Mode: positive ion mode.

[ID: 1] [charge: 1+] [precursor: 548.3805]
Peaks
(385.295,100) = C22H41O5+
(153.128,48) = C10H17O+
(189.149,45) = C10H21O3+
(137.133,42) = C10H17+
(71.049,42) = C4H7O+
(135.117,41) = C10H15+
(85.028,39) = C4H5O2+
(95.086,37) = C7H11+
(81.070,35) = C6H9+
(171.138,31) = C10H19O2+
(197.154,28) = C12H21O2+
(69.070,24) = C5H9+
(179.143,23) = C12H19O+
(161.133,22) = C12H17+
(67.054,12) = C5H7+
(119.086,12) = C9H11+
(107.086,11) = C8H11+
(93.070,10) = C7H9+
$$$$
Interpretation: Likely formula C28H50O9 ([M+NH4]+, ion C28H54NO9+). Class: Fatty Acyls. Confidence 1.00. tR 8.2 min.
Ranked candidates for C28H50O9 [M+NH4]+: CCCCC=CCCCC(CC(=O)OC(CCCCCCC)CC(=O)O)OC1OC(C)C(O)C(O)C1O, p=0.30 | none of these, p=0.70

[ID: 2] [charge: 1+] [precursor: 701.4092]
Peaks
(701.409,100) = C34H62NaO13+ precursor
(409.294,12)
(315.105,11) = C12H20NaO8+
(211.131,6) = C10H20NaO3+
(503.248,2)
(169.047,2) = C6H10NaO4+
(333.116,2) = C12H22NaO9+
(379.855,2)
(195.175,2) = C13H23O+
(71.049,2) = C4H7O+
(515.017,2)
(357.190,2) = C18H29O7+
(181.849,1)
(51.010,1)
(84.033,1)
$$$$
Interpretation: [M+Na]+ of C34H62O13; a weak lead is CCCCCCCCCC(CC(=O)O)OC(=O)CC(CCCCCCC)OC1OC(C)C(O)C(O)C1OC1OC(C)C(O)C(O)C1O or something close to it. Confidence 0.52. tR 8.2 min.
Ranked candidates for C34H62O13 [M+Na]+: CCCCCCCCCC(CC(=O)O)OC(=O)CC(CCCCCCC)OC1OC(C)C(O)C(O)C1OC1OC(C)C(O)C(O)C1O, p=0.18 | CCCCCCCCCC(CC(=O)O)OC(=O)CC(CCCCCCC)OC1OC(C)C(O)C(O)C1(O)C1OC(C)C(O)C(O)C1O, p=0.03 | none of these, p=0.79

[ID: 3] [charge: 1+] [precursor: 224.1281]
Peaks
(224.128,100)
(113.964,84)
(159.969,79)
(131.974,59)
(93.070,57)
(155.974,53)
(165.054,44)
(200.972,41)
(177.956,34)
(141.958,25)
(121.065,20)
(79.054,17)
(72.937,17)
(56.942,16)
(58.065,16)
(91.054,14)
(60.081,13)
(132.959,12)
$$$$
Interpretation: The ion is C12H18NO3+. This scan alone may not settle the call. Some main peaks are unassigned, so the spectrum may be mixed. tR 8.1 min.

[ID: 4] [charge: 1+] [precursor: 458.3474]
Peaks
(441.320,100) = C25H45O6+ (NH3 lost)
(458.347,60) = C25H48NO6+ precursor
(121.065,49) = C8H9O+
(89.060,45)
(71.085,37) = C5H11+
(315.179,22) = C16H27O6+
(85.101,20) = C6H13+
(57.070,17) = C4H9+
(133.086,16)
(165.091,12) = C10H13O2+
(247.205,9) = C17H27O+
(93.070,8) = C7H9+
(91.054,6) = C7H7+
(291.232,5)
(147.081,4) = C10H11O+
(87.044,3)
(233.769,2)
(119.085,2)
$$$$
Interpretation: [M+NH4]+ of C25H44O6; a weak lead is CCCCCCC(C)(C)c1ccc(OCCOCCOCCOCCOCCO)cc1 or something close to it. Class: Benzene and substituted derivatives. Confidence 0.52. tR 8.0 min.
Ranked candidates for C25H44O6 [M+NH4]+: CCCCCCC(C)(C)c1ccc(OCCOCCOCCOCCOCCO)cc1, p=0.40 | CCCCCCCCCc1ccc(OCCOCCOCCOCCOCCO)cc1, p=0.12 | CCC(C)CCC(CC)c1ccc(OCCOCCOCCOCCOCCO)cc1, p=0.03 | none of these, p=0.45

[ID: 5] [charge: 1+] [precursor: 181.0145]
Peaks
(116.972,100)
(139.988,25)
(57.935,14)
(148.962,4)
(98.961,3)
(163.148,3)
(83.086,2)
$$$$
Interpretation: Reads as inorganic or metal-containing ion. Confidence 0.80. tR 8.2 min.

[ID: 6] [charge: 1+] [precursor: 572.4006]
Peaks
(185.154,100) = C11H21O2+
(572.400,58) = C27H58NO11+ precursor
(89.060,16) = C4H9O2+
(555.372,13)
(57.070,8) = C4H9+
(71.086,7) = C5H11+
(81.070,3)
(334.330,3)
(405.858,2)
(305.166,2)
(363.315,2)
(133.087,2)
(537.636,2)
(236.910,2)
(131.034,2)
(297.032,2)
$$$$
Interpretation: Likely CCCCCCCCC(=O)OCCOCCOCCOCCOCCOCCOCCOCCOCCO (C27H54O11, [M+NH4]+). Confidence 0.70. tR 8.3 min.
Ranked candidates for C27H54O11 [M+NH4]+: CCCCCCCCC(=O)OCCOCCOCCOCCOCCOCCOCCOCCOCCO, p=0.70 | none of these, p=0.30

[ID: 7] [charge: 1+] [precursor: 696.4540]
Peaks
(387.310,100) = C22H43O5+
(85.028,58) = C4H5O2+
(71.049,41) = C4H7O+
(293.123,29) = C12H21O8+
(153.128,20) = C10H17O+
(83.049,18) = C5H7O+
(111.044,18) = C6H7O2+
(129.055,18) = C6H9O3+
(181.159,14) = C12H21O+
(163.148,13) = C12H19+
(135.117,12) = C10H15+
(69.070,12) = C5H9+
(199.170,10) = C12H23O2+
(83.086,8) = C6H11+
(171.138,8) = C10H19O2+
(97.065,7) = C6H9O+
(369.300,7) = C22H41O4+
(57.034,7) = C3H5O+
$$$$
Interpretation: [M+NH4]+ of C34H62O13; a weak lead is CCCCCCCCCC(CC(=O)OC(CCCCCCC)CC(=O)O)OC1OC(C)C(O)C(O)C1OC1OC(C)C(O)C(O)C1O or something close to it. Class: Fatty Acyls. Confidence 0.52. tR 8.2 min.
Ranked candidates for C34H62O13 [M+NH4]+: CCCCCCCCCC(CC(=O)OC(CCCCCCC)CC(=O)O)OC1OC(C)C(O)C(O)C1OC1OC(C)C(O)C(O)C1O, p=0.08 | CCCCCCCCCC(CC(=O)O)OC(=O)CC(CCCCCCC)OC1OC(C)C(O)C(O)C1OC1OC(C)C(O)C(O)C1O, p=0.05 | none of these, p=0.87

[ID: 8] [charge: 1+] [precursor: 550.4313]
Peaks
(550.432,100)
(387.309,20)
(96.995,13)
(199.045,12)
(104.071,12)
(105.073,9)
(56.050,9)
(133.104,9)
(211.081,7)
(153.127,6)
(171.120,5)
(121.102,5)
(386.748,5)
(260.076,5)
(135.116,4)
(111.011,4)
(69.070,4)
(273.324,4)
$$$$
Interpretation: Low-mass fragments fit 121.102 C9H13+, 104.071 C4H10NO2+, 69.070 C5H9+, 56.050 C3H6N+. tR 8.2 min.

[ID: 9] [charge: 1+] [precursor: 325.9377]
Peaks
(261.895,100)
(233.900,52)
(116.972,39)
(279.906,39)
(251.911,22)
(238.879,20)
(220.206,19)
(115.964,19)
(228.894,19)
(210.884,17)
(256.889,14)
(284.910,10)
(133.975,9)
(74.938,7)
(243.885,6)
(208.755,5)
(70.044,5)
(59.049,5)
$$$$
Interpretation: Reads as inorganic or metal-containing ion. Confidence 0.80. tR 8.4 min.

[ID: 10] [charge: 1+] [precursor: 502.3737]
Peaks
(502.373,100) = C27H52NO7+ precursor
(485.347,54) = C27H49O7+ (NH3 lost)
(89.060,51)
(71.085,27) = C5H11+
(121.065,26) = C8H9O+
(133.086,14)
(85.101,13) = C6H13+
(57.070,12) = C4H9+
(165.091,9) = C10H13O2+
(247.205,8) = C17H27O+
(147.080,7) = C10H11O+
(291.232,6)
(359.206,5) = C18H31O7+
(93.070,4) = C7H9+
(91.054,4) = C7H7+
(177.112,3)
(87.044,2) = C4H7O2+
(209.117,2)
$$$$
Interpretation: [M+NH4]+ of C27H48O7; a weak lead is CCCCCCCCCc1ccc(OCCOCCOCCOCCOCCOCCO)cc1 or something close to it. Confidence 0.51. tR 8.0 min.
Ranked candidates for C27H48O7 [M+NH4]+: CCCCCCC(C)(C)c1ccc(OCCOCCOCCOCCOCCOCCO)cc1, p=0.21 | CCCCCCCCCc1ccc(OCCOCCOCCOCCOCCOCCO)cc1, p=0.14 | none of these, p=0.65

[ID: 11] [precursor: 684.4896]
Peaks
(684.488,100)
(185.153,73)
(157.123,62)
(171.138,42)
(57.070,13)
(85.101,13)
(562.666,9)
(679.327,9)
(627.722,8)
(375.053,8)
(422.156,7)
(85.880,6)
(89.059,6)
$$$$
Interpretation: Ranked ion formulas (unconfirmed): C34H70NO12+, score 0.57. Under C34H70NO12+: fragments: 185.153 C11H21O2+, 171.138 C10H19O2+, 157.123 C9H17O2+, 89.059 C4H9O2+, 85.101 C6H13+, 57.070 C4H9+. tR 8.5 min.

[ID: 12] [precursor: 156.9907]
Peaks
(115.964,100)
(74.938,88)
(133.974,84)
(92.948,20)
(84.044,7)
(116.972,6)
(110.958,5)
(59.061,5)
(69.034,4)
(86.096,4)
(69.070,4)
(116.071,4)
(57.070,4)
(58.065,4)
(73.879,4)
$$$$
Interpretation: Reads as inorganic or metal-containing ion. Confidence 0.80. tR 8.1 min.

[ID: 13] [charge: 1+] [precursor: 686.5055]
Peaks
(255.232,100) = C16H31O2+
(686.504,77) = C34H72NO12+ precursor
(89.060,19) = C4H9O2+
(57.070,10) = C4H9+
(669.477,8) = C34H69O12+ (NH3 lost)
(71.086,7) = C5H11+
(133.086,4) = C6H13O3+
(67.054,3)
(95.086,3)
(85.101,3)
(69.070,3)
(73.029,2)
(81.070,2)
$$$$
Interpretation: [M+NH4]+ of C34H68O12; a weak lead is CCCCCCCCCCCCCC(=O)OCCOCCOCCOCCOCCOCCOCCOCCOCCOCCO or something close to it. Confidence 0.59. tR 8.5 min.
Ranked candidates for C34H68O12 [M+NH4]+: CCCCCCCCCCCCCC(=O)OCCOCCOCCOCCOCCOCCOCCOCCOCCOCCO, p=0.59 | none of these, p=0.41

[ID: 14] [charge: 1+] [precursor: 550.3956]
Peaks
(387.310,100) = C22H43O5+
(71.049,32) = C4H7O+
(153.127,31) = C10H17O+
(85.028,27) = C4H5O2+
(163.148,24) = C12H19+
(135.117,23) = C10H15+
(69.070,22) = C5H9+
(181.159,18) = C12H21O+
(171.138,15) = C10H19O2+
(83.086,14) = C6H11+
(199.169,13) = C12H23O2+
(107.086,13) = C8H11+
(81.070,11) = C6H9+
(369.299,10) = C22H41O4+
(97.065,10) = C6H9O+
(95.086,9) = C7H11+
(55.055,8) = C4H7+
(93.070,8) = C7H9+
$$$$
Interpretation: [M+NH4]+ of C28H52O9; a weak lead is CCCCCCCCCC(CC(=O)OC(CCCCCCC)CC(=O)O)OC1OC(C)C(O)C(O)C1O or something close to it. Class: Fatty Acyls. Confidence 0.52. tR 8.4 min.
Ranked candidates for C28H52O9 [M+NH4]+: CCCCCCCCCC(CC(=O)OC(CCCCCCC)CC(=O)O)OC1OC(C)C(O)C(O)C1O, p=0.14 | CCCCCCCCCC(CC(=O)O)OC(=O)CC(CCCCCCC)OC1OC(C)C(O)C(O)C1O, p=0.05 | none of these, p=0.81

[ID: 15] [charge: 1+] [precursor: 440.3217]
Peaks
(185.154,100) = C11H21O2+
(423.294,22)
(440.322,15) = C21H46NO8+ precursor
(89.060,7) = C4H9O2+
(71.086,6) = C5H11+
(57.070,6) = C4H9+
(81.070,4) = C6H9+
(399.461,3)
(263.093,3)
(215.874,3)
(140.900,2)
(67.054,2)
$$$$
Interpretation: [M+NH4]+ of C21H42O8; best candidate, uncertain: CCCCCCCCC(=O)OCCOCCOCCOCCOCCOCCO. Class: Fatty Acyls. Confidence 0.64. tR 8.1 min.
Ranked candidates for C21H42O8 [M+NH4]+: CCCCCCCCC(=O)OCCOCCOCCOCCOCCOCCO, p=0.64 | CC(CC(=O)OCCOCCOCCOCCOCCOCCO)CC(C)(C)C, p=0.05 | none of these, p=0.31

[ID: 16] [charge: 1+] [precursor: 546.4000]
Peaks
(546.399,100) = C29H56NO8+ precursor
(89.060,37)
(529.374,26) = C29H53O8+ (NH3 lost)
(71.086,24) = C5H11+
(121.065,15) = C8H9O+
(133.086,13)
(85.101,12) = C6H13+
(57.070,10) = C4H9+
(247.205,7) = C17H27O+
(165.091,6) = C10H13O2+
(147.080,4) = C10H11O+
(91.054,4) = C7H7+
(87.044,4) = C4H7O2+
(291.231,3)
(93.070,3) = C7H9+
(149.096,2) = C10H13O+
(403.234,2)
(105.070,2) = C8H9+
$$$$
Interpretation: [M+NH4]+ of C29H52O8; best candidate, uncertain: CCCCCCCCCc1ccc(OCCOCCOCCOCCOCCOCCOCCO)cc1. Class: Phenol ethers. Confidence 0.56. tR 8.0 min.
Ranked candidates for C29H52O8 [M+NH4]+: CCCCCCCCCc1ccc(OCCOCCOCCOCCOCCOCCOCCO)cc1, p=0.56 | CCCCCCC(C)(C)c1ccc(OCCOCCOCCOCCOCCOCCOCCO)cc1, p=0.09 | CCC(C)CCC(CC)c1ccc(OCCOCCOCCOCCOCCOCCOCCO)cc1, p=0.04 | none of these, p=0.31

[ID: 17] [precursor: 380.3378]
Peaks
(363.311,100) = C20H43O5+ (NH3 lost)
(89.060,52)
(57.070,20) = C4H9+
(133.086,18)
(71.086,15) = C5H11+
(195.123,14) = C8H19O5+
(85.101,10) = C6H13+
(185.152,6)
(170.101,5)
(107.070,5) = C4H11O3+
(59.898,4)
(144.988,4)
$$$$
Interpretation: [M+NH4]+ of C20H42O5; probably 3,6,9,12-Tetraoxatetracosan-1-ol, CCCCCCCCCCCCOCCOCCOCCOCCO or a near isomer. Class: Organooxygen compounds. Confidence 0.77. tR 8.3 min.
Ranked candidates for C20H42O5 [M+NH4]+: 3,6,9,12-Tetraoxatetracosan-1-ol, CCCCCCCCCCCCOCCOCCOCCOCCO, p=0.77 | 2-[2-[2-[2-(9-methylundecoxy)ethoxy]ethoxy]ethoxy]ethanol, CCC(C)CCCCCCCCOCCOCCOCCOCCO, p=0.03 | 2-[2-[2-[2-(10-methylundecoxy)ethoxy]ethoxy]ethoxy]ethanol, CC(C)CCCCCCCCCOCCOCCOCCOCCO, p=0.03 | none of these, p=0.17

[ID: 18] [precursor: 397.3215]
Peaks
(397.321,100) = C26H41N2O+ precursor
(130.065,22) = C9H8N+
(159.092,14) = C10H11N2+
(186.157,4)
(115.964,4)
(158.084,3) = C10H10N2+•
(185.154,3)
(142.065,3) = C10H8N+
(57.070,2) = C4H9+
(133.975,2)
(71.086,2) = C5H11+
(132.081,2) = C9H10N+
(333.823,2)
(74.937,1)
(160.075,1) = C10H10NO+
(193.048,1)
(334.130,1)
(146.829,1)
$$$$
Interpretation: Likely formula C26H40N2O ([M+H]+, ion C26H41N2O+). Class: Quinolines and derivatives. Confidence 0.79. tR 8.4 min.
Ranked candidates for C26H40N2O [M+H]+: CCCCCCCCCCCCCCCC(=O)NCc1ccnc2ccccc12 (in silico), p=0.14 | none of these, p=0.86

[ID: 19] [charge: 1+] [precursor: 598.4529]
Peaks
(255.232,100) = C16H31O2+
(598.452,64) = C30H64NO10+ precursor
(89.060,13) = C4H9O2+
(581.426,12) = C30H61O10+ (NH3 lost)
(57.070,10) = C4H9+
(71.085,5) = C5H11+
(95.086,5) = C7H11+
(85.101,5) = C6H13+
(133.086,4) = C6H13O3+
(69.070,3)
(73.028,2)
$$$$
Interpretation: [M+NH4]+ of C30H60O10; probably CCCCCCCCCCCCCC(=O)OCCOCCOCCOCCOCCOCCOCCOCCO or a near isomer. Class: Fatty Acyls. Confidence 0.75. tR 8.5 min.
Ranked candidates for C30H60O10 [M+NH4]+: CCCCCCCCCCCCCC(=O)OCCOCCOCCOCCOCCOCCOCCOCCO, p=0.75 | none of these, p=0.25

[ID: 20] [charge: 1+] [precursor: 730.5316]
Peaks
(255.232,100) = C16H31O2+
(730.530,96) = C36H76NO13+ precursor
(89.060,16) = C4H9O2+
(57.070,8) = C4H9+
(71.086,6) = C5H11+
(713.501,6)
(95.086,5) = C7H11+
(133.086,5) = C6H13O3+
(81.070,5) = C6H9+
(85.101,4)
(73.028,3)
(67.054,3)
(314.370,2)
(379.411,2)
(87.044,2)
$$$$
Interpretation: [M+NH4]+ of C36H72O13; probably CCCCCCCCCCCCCC(=O)OCCOCCOCCOCCOCCOCCOCCOCCOCCOCCOCCO or a near isomer. Confidence 0.71. tR 8.5 min.
Ranked candidates for C36H72O13 [M+NH4]+: CCCCCCCCCCCCCC(=O)OCCOCCOCCOCCOCCOCCOCCOCCOCCOCCOCCO, p=0.71 | none of these, p=0.29

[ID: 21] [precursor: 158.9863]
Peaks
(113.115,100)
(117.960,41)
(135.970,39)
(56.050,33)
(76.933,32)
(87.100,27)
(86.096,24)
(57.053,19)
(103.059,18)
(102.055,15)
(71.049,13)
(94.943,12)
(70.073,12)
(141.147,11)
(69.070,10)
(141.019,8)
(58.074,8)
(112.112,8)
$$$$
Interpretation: Reads as inorganic or metal-containing ion. This scan alone may not settle the call. Confidence 0.78. tR 8.4 min.

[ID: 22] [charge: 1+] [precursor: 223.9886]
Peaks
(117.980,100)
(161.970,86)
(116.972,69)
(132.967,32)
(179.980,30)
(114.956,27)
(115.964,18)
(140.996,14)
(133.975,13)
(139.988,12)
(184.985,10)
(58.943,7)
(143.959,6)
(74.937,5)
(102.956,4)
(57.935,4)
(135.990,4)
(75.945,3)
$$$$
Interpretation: Reads as inorganic or metal-containing ion. Confidence 0.80. tR 8.4 min.

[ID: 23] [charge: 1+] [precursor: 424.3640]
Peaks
(407.337,100) = C22H47O6+ (NH3 lost)
(89.060,66)
(57.070,29) = C4H9+
(71.086,19) = C5H11+
(133.086,19)
(424.363,17) = C22H50NO6+ precursor
(85.101,12) = C6H13+
(239.148,12) = C10H23O6+
(114.954,4)
(296.286,4)
$$$$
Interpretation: [M+NH4]+ of C22H46O6; probably Laureth-5, CCCCCCCCCCCCOCCOCCOCCOCCOCCO or a near isomer. Class: Organooxygen compounds. Confidence 0.75. tR 8.3 min.
Ranked candidates for C22H46O6 [M+NH4]+: Laureth-5, CCCCCCCCCCCCOCCOCCOCCOCCOCCO, p=0.75 | none of these, p=0.25

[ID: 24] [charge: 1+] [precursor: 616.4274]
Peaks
(185.154,100) = C11H21O2+
(616.424,75) = C29H62NO12+ precursor
(89.060,15) = C4H9O2+
(599.401,14) = C29H59O12+ (NH3 lost)
(71.086,8) = C5H11+
(57.070,6) = C4H9+
(245.888,5)
(133.086,4) = C6H13O3+
$$$$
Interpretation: [M+NH4]+ of C29H58O12; best candidate, uncertain: CCCCCCCCC(=O)OCCOCCOCCOCCOCCOCCOCCOCCOCCOCCO. Class: Fatty Acyls. Confidence 0.69. tR 8.4 min.
Ranked candidates for C29H58O12 [M+NH4]+: CCCCCCCCC(=O)OCCOCCOCCOCCOCCOCCOCCOCCOCCOCCO, p=0.69 | none of these, p=0.31

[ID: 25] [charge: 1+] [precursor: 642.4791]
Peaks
(255.232,100) = C16H31O2+
(642.478,58) = C32H68NO11+ precursor
(89.060,15) = C4H9O2+
(57.070,11) = C4H9+
(625.453,7) = C32H65O11+ (NH3 lost)
(71.086,6) = C5H11+
(133.086,4) = C6H13O3+
(95.086,3)
(85.101,3)
(69.070,3)
(81.070,2)
(67.054,2)
$$$$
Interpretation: [M+NH4]+ of C32H64O11; probably CCCCCCCCCCCCCC(=O)OCCOCCOCCOCCOCCOCCOCCOCCOCCO or a near isomer. Class: Fatty Acyls. Confidence 0.72. tR 8.5 min.
Ranked candidates for C32H64O11 [M+NH4]+: CCCCCCCCCCCCCC(=O)OCCOCCOCCOCCOCCOCCOCCOCCOCCO, p=0.72 | none of these, p=0.28

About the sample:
Organism or sample type: Pseudomonas aeruginosa
MS platform: Q Exactive
This injection: extract: methanol; strain: isolate VVP10; health: cystic fibrosis clinical isolate; medium: Lysogeny Broth (LB); material: culture
Dataset: P aeruginosa specialized metabolome
Tags: cystic fibrosis, pseudomonas
